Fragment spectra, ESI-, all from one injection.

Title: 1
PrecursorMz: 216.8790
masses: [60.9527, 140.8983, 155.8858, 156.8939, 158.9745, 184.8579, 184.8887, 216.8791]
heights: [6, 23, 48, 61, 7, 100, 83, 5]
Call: Likely inorganic or metal-containing ion. (p = 0.80). tR 29.4 min. CE 21.5.

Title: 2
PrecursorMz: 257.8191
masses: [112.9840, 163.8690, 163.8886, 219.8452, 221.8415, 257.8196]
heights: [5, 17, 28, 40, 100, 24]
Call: Likely inorganic or metal-containing ion. (p = 0.80). tR 29.4 min. CE 21.5.

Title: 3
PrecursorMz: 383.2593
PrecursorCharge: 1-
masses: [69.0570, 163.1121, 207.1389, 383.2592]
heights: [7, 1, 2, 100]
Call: Composition C25H35O3-; not identified further. A better scan would help confirm this. tR 29.4 min. CE 21.5.

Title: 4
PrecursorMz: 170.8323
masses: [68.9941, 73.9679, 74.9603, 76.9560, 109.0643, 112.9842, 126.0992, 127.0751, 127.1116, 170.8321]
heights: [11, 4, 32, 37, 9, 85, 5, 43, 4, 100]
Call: Likely inorganic or metal-containing ion. (p = 0.80) The spectrum may be mixed. tR 29.4 min. CE 21.5.

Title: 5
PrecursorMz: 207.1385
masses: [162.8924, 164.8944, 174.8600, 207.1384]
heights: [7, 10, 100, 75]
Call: Likely inorganic or metal-containing ion. (p = 0.80) The spectrum may be mixed. tR 29.4 min. CE 21.5.

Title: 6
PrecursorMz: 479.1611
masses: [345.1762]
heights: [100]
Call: No annotation. tR 29.4 min. CE 21.5.

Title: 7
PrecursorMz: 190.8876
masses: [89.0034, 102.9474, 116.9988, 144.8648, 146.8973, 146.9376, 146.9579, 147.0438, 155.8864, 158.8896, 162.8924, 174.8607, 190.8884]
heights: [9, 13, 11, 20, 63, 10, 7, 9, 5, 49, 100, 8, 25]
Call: Likely inorganic or metal-containing ion. (p = 0.80) The spectrum may be mixed. tR 29.4 min. CE 21.5.

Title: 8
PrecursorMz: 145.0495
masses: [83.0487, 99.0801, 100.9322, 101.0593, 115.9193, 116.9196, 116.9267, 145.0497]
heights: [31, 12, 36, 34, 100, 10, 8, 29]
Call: Likely inorganic or metal-containing ion. A better scan would help confirm this. (p = 0.78) The spectrum may be mixed. tR 29.4 min. CE 21.5.

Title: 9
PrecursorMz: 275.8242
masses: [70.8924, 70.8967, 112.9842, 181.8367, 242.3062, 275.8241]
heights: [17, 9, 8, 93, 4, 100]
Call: Likely inorganic or metal-containing ion. A better scan would help confirm this. (p = 0.78). tR 29.4 min. CE 21.5.

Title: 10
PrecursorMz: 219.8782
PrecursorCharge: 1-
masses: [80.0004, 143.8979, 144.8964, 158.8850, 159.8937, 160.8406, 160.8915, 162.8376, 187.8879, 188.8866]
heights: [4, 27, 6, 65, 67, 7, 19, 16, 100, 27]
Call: Likely inorganic or metal-containing ion. (p = 0.80). tR 29.4 min. CE 21.5.

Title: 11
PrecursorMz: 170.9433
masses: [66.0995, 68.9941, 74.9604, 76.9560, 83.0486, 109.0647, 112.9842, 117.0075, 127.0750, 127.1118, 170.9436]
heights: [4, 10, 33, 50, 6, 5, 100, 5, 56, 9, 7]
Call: Likely inorganic or metal-containing ion. (p = 0.80) The spectrum may be mixed. tR 29.4 min. CE 21.5.

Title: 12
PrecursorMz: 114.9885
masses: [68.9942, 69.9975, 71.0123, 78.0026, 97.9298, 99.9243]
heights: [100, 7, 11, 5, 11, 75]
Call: Likely inorganic or metal-containing ion. A better scan would help confirm this. (p = 0.78) The spectrum may be mixed. tR 29.4 min. CE 21.5.

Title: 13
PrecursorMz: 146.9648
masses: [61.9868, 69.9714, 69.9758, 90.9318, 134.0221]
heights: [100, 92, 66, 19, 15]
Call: Likely inorganic or metal-containing ion. (p = 0.80). tR 29.4 min. CE 21.5.

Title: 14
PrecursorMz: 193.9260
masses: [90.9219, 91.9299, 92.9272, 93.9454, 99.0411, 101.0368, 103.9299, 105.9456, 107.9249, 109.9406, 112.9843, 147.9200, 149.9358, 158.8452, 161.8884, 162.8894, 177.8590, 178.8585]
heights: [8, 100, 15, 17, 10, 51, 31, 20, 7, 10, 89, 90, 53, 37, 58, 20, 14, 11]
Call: Likely inorganic or metal-containing ion. (p = 0.80) The spectrum may be mixed. tR 29.4 min. CE 21.5.

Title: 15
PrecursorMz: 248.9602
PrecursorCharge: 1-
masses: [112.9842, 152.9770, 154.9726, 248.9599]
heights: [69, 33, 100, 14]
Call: Likely inorganic or metal-containing ion. (p = 0.80). tR 29.4 min. CE 21.5.

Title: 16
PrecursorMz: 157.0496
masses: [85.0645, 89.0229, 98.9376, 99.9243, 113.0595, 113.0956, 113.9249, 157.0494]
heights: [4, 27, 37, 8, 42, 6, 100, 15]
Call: Likely inorganic or metal-containing ion. A better scan would help confirm this. (p = 0.78) The spectrum may be mixed. tR 29.4 min. CE 21.5.

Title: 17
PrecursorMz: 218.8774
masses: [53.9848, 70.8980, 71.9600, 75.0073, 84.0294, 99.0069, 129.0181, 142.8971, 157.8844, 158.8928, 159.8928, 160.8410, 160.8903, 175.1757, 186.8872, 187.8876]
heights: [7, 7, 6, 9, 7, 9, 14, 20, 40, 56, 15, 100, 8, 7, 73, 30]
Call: Likely inorganic or metal-containing ion. (p = 0.80). tR 29.4 min. CE 21.5.

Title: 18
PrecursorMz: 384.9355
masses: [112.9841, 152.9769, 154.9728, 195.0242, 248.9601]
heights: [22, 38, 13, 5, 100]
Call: Likely inorganic or metal-containing ion. (p = 0.80). tR 29.4 min. CE 21.5.

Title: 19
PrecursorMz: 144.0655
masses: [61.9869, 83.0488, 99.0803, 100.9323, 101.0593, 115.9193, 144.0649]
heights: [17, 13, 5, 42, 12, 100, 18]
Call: Likely inorganic or metal-containing ion. (p = 0.80). tR 29.4 min. CE 21.5.

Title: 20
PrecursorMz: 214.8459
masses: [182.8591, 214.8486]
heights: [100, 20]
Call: Likely inorganic or metal-containing ion. (p = 0.80) The spectrum may be mixed. tR 29.4 min. CE 21.5.

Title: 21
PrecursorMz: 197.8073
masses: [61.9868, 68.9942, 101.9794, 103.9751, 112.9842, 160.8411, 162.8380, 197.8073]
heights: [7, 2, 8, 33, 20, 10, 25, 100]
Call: Likely inorganic or metal-containing ion. (p = 0.80). tR 29.4 min. CE 21.5.

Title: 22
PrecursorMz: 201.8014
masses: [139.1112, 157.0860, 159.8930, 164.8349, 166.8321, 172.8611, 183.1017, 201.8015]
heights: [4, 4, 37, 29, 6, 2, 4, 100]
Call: Likely inorganic or metal-containing ion. (p = 0.80) The spectrum may be mixed. tR 29.4 min. CE 21.5.

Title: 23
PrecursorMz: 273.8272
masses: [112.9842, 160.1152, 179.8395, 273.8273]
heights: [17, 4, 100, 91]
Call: Likely inorganic or metal-containing ion. (p = 0.65). tR 29.4 min. CE 21.5.

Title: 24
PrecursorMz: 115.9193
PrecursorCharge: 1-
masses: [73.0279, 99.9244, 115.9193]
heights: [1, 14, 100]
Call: Likely inorganic or metal-containing ion. A better scan would help confirm this. (p = 0.78). tR 29.4 min. CE 21.5.

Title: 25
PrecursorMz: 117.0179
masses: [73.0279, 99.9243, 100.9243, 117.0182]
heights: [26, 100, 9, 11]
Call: Likely inorganic or metal-containing ion. (p = 0.80) The spectrum may be mixed. tR 29.4 min. CE 21.5.

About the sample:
Organism or sample type: Solanum lycopersicum
Mass spectrometer: Thermo Q Exactive Plus Orbitrap
Run details: extract: isopropanol/chloroform/methanol lipid extraction; strain: Moneymaker; material: roots; treatment: hypoxia (48 h waterlogging); method: C30 reversed phase, negative mode; chromatography: Reversed phase; Thermo Accucore C30 (150 x 2.1mm,2.6um)
Dataset: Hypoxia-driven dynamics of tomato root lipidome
